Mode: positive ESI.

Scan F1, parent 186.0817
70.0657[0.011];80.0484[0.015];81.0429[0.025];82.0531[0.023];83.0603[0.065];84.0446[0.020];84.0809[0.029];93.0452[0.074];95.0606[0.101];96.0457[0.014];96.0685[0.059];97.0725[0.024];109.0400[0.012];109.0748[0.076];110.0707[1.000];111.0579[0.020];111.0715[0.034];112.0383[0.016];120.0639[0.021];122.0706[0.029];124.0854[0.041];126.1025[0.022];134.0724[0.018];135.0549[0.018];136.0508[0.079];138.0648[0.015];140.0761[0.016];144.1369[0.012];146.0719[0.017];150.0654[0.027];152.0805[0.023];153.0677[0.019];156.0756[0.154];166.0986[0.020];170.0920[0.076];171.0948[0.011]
Low-mass fragments fit 95.0606 C5H7N2+, 83.0603 C4H7N2+. Formula candidates: C6H12N5S+ 0.29. Retention time: 13 s.

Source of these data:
Source given for the study: food metagenome
MS platform: maXis
Material: new york strip
Project: GFOP - subsets - Qemistree
Tags: food, global foodomics
MassIVE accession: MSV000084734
